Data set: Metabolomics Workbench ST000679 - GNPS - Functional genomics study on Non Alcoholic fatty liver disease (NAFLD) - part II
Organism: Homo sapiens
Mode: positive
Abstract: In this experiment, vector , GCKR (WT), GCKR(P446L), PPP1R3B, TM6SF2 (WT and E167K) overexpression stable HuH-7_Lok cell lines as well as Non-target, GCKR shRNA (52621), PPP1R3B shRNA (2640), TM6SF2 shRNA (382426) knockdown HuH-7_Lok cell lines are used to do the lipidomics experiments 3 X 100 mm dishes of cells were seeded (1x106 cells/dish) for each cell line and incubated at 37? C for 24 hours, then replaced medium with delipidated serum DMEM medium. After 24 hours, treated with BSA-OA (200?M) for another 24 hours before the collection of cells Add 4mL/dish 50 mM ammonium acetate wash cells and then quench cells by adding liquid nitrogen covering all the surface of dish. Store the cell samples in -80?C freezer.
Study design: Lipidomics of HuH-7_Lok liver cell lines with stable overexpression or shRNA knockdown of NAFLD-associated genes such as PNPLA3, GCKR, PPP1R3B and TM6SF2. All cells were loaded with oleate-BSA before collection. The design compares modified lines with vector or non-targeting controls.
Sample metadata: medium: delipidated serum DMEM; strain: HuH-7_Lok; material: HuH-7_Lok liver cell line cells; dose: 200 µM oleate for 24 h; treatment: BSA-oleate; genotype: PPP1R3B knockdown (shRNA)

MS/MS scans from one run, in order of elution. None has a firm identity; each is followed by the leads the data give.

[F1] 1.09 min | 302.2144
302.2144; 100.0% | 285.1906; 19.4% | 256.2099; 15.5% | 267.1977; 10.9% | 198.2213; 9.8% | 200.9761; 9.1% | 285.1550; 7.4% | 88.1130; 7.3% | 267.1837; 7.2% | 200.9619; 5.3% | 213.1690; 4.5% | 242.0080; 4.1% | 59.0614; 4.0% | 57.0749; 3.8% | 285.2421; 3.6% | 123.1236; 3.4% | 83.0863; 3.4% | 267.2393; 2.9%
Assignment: Precursor loses CH2O2 to 256.2099. Fragments with one fitting formula: 88.1130 C5H14N+, 83.0863 C6H11+.

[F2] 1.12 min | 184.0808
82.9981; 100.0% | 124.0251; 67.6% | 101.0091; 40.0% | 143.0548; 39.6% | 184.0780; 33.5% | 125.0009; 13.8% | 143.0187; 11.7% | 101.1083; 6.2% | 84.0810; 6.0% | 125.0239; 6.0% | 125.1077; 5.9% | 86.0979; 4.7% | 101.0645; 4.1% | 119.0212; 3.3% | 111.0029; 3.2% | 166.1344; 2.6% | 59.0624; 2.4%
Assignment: Fragments with one fitting formula: 84.0810 C5H10N+.

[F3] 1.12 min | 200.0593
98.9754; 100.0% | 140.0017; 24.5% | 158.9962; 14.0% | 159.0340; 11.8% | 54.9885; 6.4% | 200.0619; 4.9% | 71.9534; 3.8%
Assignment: Probably not a sample metabolite as such: calcium adduct ion, CaC7H14NO3+.

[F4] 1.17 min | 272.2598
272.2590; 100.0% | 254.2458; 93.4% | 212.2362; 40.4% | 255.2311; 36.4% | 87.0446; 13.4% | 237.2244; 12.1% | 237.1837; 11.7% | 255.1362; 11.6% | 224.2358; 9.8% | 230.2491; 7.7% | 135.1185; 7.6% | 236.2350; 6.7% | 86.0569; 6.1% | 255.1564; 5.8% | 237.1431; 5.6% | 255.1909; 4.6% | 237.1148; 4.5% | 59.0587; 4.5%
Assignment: Ion formula C16H34NO2+; adduct and structure open. A better scan would help confirm this.

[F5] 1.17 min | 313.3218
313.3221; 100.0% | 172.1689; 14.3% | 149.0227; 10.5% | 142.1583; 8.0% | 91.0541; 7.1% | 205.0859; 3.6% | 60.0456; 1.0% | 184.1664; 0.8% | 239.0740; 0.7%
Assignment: Likely formula C19H40N2O ([M+H]+, ion C19H41N2O+). Class: Carboxylic acids and derivatives.
Peak assignments: m/z 313.3221 precursor; m/z 172.1689 C10H22NO+; m/z 142.1583 C9H20N+; m/z 91.0541 C7H7+

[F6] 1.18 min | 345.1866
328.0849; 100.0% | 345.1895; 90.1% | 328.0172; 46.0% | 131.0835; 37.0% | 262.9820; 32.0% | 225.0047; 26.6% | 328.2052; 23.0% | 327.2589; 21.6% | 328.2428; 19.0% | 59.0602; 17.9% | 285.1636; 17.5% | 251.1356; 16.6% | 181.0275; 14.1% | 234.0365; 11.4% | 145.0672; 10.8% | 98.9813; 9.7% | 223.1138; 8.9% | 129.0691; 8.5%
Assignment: Fragments with one fitting formula: 129.0691 C10H9+, 59.0602 C2H7N2+.

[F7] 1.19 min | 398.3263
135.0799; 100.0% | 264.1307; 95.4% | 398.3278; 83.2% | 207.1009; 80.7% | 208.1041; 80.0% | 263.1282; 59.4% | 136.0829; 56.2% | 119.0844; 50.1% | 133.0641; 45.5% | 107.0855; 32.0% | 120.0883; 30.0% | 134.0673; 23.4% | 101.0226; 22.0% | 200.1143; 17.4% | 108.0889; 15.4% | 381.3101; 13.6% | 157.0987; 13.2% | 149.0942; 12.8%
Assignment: Tentative composition C23H44NO4+.

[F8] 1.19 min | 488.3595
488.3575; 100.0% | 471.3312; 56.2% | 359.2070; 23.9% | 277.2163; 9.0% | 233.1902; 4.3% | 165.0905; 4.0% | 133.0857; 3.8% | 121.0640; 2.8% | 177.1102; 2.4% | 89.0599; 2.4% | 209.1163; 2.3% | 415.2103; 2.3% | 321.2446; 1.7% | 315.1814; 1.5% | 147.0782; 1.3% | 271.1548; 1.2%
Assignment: [M+NH4]+ of C26H46O7, probably CC(C)(C)CC(C)(C)c1ccc(OCCOCCOCCOCCOCCOCCO)cc1. Class: Benzene and substituted derivatives.
Structure candidates for C26H46O7 [M+NH4]+, most likely first: CC(C)(C)CC(C)(C)c1ccc(OCCOCCOCCOCCOCCOCCO)cc1 78%; something else 22%
Peak assignments: m/z 488.3575 precursor; m/z 471.3312 C26H47O7+ (loss of NH3); m/z 359.2070 C18H31O7+ from *c1ccc(OCCOCCOCCOCCOCCOCCO)cc1; m/z 233.1902 C16H25O+ from *CCOc1ccc(C(C)(C)CC(C)(C)C)cc1; m/z 209.1163 C12H17O3+; m/z 165.0905 C10H13O2+; m/z 121.0640 C8H9O+

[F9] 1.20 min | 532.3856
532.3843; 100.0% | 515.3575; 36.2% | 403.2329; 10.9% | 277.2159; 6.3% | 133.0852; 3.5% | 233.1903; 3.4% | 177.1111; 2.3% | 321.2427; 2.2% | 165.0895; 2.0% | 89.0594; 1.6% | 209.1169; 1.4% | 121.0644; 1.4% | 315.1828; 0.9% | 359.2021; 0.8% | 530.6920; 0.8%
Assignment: [M+NH4]+ of C28H50O8, probably CC(C)(C)CC(C)(C)c1ccc(OCCOCCOCCOCCOCCOCCOCCO)cc1. Class: Benzene and substituted derivatives.
Structure candidates for C28H50O8 [M+NH4]+, most likely first: CC(C)(C)CC(C)(C)c1ccc(OCCOCCOCCOCCOCCOCCOCCO)cc1 73%; CCCCCC(C)(C)c1ccc(OCCOCCOCCOCCOCCOCCOCCO)cc1 3%; something else 24%
Peak assignments: m/z 532.3843 precursor; m/z 515.3575 C28H51O8+ (loss of NH3); m/z 403.2329 C20H35O8+ from *c1ccc(OCCOCCOCCOCCOCCOCCOCCO)cc1; m/z 277.2159 C18H29O2+ from *CCOCCOc1ccc(C(C)(C)CC(C)(C)C)cc1; m/z 233.1903 C16H25O+ from *CCOc1ccc(C(C)(C)CC(C)(C)C)cc1

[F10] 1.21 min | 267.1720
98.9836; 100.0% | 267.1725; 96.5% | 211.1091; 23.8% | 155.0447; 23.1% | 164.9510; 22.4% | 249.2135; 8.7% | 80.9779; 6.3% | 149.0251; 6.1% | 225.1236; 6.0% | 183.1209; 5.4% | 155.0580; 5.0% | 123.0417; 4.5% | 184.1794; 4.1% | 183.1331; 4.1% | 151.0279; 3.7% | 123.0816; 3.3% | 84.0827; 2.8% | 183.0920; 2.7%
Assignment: Precursor loses C4H8 to 211.1091. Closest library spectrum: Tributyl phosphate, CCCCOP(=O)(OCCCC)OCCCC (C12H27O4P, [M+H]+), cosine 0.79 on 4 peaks; too weak to name it.

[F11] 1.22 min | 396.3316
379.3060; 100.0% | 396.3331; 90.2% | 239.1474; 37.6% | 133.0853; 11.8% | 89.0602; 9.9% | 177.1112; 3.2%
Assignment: [M+NH4]+ of C20H42O6; a weak lead is 2-[2-[2-[2-(2-decoxyethoxy)ethoxy]ethoxy]ethoxy]ethanol, CCCCCCCCCCOCCOCCOCCOCCOCCO or something close to it. Class: Organooxygen compounds.
Structure candidates for C20H42O6 [M+NH4]+, most likely first: 2-[2-[2-[2-(2-decoxyethoxy)ethoxy]ethoxy]ethoxy]ethanol, CCCCCCCCCCOCCOCCOCCOCCOCCO 35%; CC(C)CCCCCCCOCCOCCOCCOCCOCCO 11%; CCCCCCC(C)CCOCCOCCOCCOCCOCCO 5%; CCCCC(C)CCCCOCCOCCOCCOCCOCCO 5%; CCCCCCCC(C)COCCOCCOCCOCCOCCO 5%; something else 39%
Peak assignments: m/z 396.3331 precursor; m/z 379.3060 C20H43O6+ (loss of NH3); m/z 133.0853 C6H13O3+; m/z 89.0602 C4H9O2+

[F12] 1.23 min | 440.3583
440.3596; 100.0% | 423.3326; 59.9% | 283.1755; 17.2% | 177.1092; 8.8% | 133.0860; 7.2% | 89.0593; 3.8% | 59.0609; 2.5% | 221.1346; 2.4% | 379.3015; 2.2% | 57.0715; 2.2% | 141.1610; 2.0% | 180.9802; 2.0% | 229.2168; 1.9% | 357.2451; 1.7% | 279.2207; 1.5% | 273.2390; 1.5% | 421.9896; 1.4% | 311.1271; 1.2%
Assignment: Likely formula C22H46O7 ([M+NH4]+, ion C22H50NO7+). Class: Organooxygen compounds. A better scan would help confirm this.
Structure candidates for C22H46O7 [M+NH4]+, most likely first: CCCCCCCCCCOCCOCCOCCOCCOCCOCCO 37%; CCCCCCCCC(C)OCCOCCOCCOCCOCCOCCO (in silico) 4%; CCCCCC(CCC)COCCOCCOCCOCCOCCOCCO 4%; something else 55%
Peak assignments: m/z 440.3596 precursor; m/z 423.3326 C22H47O7+ (loss of NH3); m/z 283.1755 C12H27O7+; m/z 133.0860 C6H13O3+; m/z 89.0593 C4H9O2+

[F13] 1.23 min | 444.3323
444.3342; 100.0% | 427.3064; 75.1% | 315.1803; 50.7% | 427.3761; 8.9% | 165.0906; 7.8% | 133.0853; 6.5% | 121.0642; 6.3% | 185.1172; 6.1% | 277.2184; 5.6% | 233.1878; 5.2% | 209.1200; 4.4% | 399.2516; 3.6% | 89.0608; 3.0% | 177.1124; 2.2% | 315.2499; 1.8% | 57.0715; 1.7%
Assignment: [M+NH4]+ of C24H42O6, probably CC(C)(C)CC(C)(C)c1ccc(OCCOCCOCCOCCOCCO)cc1. Class: Benzene and substituted derivatives.
Structure candidates for C24H42O6 [M+NH4]+, most likely first: CC(C)(C)CC(C)(C)c1ccc(OCCOCCOCCOCCOCCO)cc1 77%; something else 23%
Peak assignments: m/z 444.3342 precursor; m/z 427.3064 C24H43O6+ (loss of NH3); m/z 315.1803 C16H27O6+ from *c1ccc(OCCOCCOCCOCCOCCO)cc1; m/z 185.1172 C10H17O3+; m/z 165.0906 C10H13O2+; m/z 121.0642 C8H9O+

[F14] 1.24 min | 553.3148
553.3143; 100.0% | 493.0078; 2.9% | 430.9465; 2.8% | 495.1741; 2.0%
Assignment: Ion formula C28H50KO8+; adduct and structure open. This ion alone may not settle the call.

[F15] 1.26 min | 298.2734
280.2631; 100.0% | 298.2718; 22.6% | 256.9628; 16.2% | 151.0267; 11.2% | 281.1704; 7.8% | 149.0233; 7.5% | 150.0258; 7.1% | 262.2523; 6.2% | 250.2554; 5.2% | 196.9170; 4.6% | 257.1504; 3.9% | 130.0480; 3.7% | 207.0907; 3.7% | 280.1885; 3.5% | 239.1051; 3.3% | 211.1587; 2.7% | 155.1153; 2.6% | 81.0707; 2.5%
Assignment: Likely formula C18H35NO2 ([M+H]+, ion C18H36NO2+).
Peak assignments: m/z 298.2718 precursor; m/z 280.2631 C18H34NO+ (loss of H2O); m/z 262.2523 C18H32N+ (loss of 2 H2O)

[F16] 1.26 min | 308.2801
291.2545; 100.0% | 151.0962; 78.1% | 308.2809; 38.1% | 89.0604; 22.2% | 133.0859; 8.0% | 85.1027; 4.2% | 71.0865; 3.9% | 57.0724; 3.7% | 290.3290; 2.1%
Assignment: Tentative composition C16H38NO4+.
Structure candidates for C16H34O4 [M+NH4]+, most likely first: 2-[2-(2-decoxyethoxy)ethoxy]ethanol, CCCCCCCCCCOCCOCCOCCO 20%; 2-[2-[2-(3-methylnonoxy)ethoxy]ethoxy]ethanol, CCCCCCC(C)CCOCCOCCOCCO 4%; 2-[2-[2-(8-methylnonoxy)ethoxy]ethoxy]ethanol, CC(C)CCCCCCCOCCOCCOCCO 4%; 2-[2-[2-(2-methylnonoxy)ethoxy]ethoxy]ethanol, CCCCCCCC(C)COCCOCCOCCO 3%; something else 69%
Peak assignments: m/z 308.2809 precursor; m/z 291.2545 C16H35O4+ (loss of NH3); m/z 151.0962 C6H15O4+

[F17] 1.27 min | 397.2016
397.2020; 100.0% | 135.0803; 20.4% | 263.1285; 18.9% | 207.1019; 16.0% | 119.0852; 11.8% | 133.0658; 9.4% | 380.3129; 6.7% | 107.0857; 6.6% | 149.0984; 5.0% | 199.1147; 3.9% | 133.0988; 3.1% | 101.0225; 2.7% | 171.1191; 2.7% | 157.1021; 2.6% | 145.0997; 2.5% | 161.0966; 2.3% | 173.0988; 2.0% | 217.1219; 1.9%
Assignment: Tentative composition C24H29O5+.
Structure candidates for C24H30O6 [M+H-H2O]+, most likely first: Dimethyldibenzylidene sorbitol, Cc1ccc(C2OC3COC(c4ccc(C)c(C)c4)OC3C(C(O)CO)O2)cc1C 10%; Cc1cc(C)cc(C2OC3COC(c4cc(C)cc(C)c4)OC3C(C(O)CO)O2)c1 3%; something else 87%
Peak assignments: m/z 397.2020 precursor; m/z 263.1285 C15H19O4+; m/z 217.1219 C14H17O2+; m/z 207.1019 C12H15O3+; m/z 161.0966 C11H13O+; m/z 157.1021 C12H13+; m/z 135.0803 C9H11O+; m/z 133.0658 C9H9O+; m/z 119.0852 C9H11+; m/z 107.0857 C8H11+; m/z 101.0225 C4H5O3+

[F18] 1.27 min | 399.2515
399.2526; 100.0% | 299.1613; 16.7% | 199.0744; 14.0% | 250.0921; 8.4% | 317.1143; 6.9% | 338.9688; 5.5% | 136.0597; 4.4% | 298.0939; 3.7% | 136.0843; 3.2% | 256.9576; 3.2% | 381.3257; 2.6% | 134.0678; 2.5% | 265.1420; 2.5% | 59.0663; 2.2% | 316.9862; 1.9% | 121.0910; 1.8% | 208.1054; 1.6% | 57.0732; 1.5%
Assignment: [M+H]+ of C18H39O7P; best candidate, uncertain: Tri(butoxyethyl)phosphate, CCCCOCCOP(=O)(OCCOCCCC)OCCOCCCC.

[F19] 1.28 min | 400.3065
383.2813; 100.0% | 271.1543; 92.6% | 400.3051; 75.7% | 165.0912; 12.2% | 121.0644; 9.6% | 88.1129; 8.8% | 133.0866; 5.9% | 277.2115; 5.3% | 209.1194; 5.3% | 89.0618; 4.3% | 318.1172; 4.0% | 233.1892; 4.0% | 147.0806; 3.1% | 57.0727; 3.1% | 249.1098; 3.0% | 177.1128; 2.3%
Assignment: [M+NH4]+ of C22H38O5; best candidate, uncertain: Triton X-45(n=4), CC(C)(C)CC(C)(C)c1ccc(OCCOCCOCCOCCO)cc1. Class: Benzene and substituted derivatives.
Structure candidates for C22H38O5 [M+NH4]+, most likely first: Triton X-45(n=4), CC(C)(C)CC(C)(C)c1ccc(OCCOCCOCCOCCO)cc1 69%; CCCCCC(C)(C)c1ccc(OCCOCCOCCOCCO)cc1 3%; something else 28%
Peak assignments: m/z 400.3051 precursor; m/z 383.2813 C22H39O5+ (loss of NH3); m/z 271.1543 C14H23O5+; m/z 165.0912 C10H13O2+; m/z 121.0644 C8H9O+

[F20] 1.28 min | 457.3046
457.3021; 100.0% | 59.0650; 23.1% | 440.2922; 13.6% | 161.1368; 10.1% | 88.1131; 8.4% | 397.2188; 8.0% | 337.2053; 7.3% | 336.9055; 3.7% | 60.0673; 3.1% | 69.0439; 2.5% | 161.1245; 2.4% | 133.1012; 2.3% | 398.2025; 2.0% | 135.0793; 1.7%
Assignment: Fragments with one fitting formula: 133.1012 C10H13+, 88.1131 C5H14N+, 69.0439 C3H5N2+.

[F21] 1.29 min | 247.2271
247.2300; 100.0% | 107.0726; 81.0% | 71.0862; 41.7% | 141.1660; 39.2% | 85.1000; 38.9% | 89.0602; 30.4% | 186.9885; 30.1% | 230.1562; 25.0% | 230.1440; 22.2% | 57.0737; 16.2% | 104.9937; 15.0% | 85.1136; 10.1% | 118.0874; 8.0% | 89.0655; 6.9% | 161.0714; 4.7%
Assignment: Fragments with one fitting formula: 89.0602 C4H9O2+, 71.0862 C5H11+. Possible markers: 89.0602 (polyethylene glycol unit).

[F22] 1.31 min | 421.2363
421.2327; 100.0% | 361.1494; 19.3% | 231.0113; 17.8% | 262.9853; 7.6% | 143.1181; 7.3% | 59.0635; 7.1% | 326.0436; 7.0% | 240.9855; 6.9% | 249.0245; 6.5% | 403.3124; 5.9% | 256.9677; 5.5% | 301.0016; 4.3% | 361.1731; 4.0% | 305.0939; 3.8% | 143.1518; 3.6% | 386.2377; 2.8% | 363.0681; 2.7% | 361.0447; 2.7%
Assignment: Tentative composition C22H38KO5+. This ion alone may not settle the call.

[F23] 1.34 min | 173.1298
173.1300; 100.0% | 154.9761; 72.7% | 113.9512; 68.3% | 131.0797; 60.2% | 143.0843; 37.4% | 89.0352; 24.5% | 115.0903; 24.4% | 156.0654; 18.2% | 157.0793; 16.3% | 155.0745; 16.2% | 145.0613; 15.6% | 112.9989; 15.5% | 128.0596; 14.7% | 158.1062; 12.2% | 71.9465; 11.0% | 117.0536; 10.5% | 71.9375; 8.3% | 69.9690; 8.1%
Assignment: Unassigned.

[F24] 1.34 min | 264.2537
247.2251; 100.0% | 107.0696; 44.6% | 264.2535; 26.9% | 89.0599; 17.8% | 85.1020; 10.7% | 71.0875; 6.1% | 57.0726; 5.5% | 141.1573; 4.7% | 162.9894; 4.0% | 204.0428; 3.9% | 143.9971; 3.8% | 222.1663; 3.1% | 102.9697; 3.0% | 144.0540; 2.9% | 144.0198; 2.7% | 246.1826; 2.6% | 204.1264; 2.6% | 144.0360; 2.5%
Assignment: Tentative composition C14H34NO3+. This ion alone may not settle the call.

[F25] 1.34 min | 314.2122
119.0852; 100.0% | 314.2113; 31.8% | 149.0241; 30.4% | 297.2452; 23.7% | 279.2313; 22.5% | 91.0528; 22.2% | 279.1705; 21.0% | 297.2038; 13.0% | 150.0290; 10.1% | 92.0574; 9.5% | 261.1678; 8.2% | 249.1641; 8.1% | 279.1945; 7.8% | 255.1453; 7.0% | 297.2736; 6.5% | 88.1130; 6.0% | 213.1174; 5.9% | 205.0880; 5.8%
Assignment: Fragments with one fitting formula: 119.0852 C9H11+, 88.1130 C5H14N+.
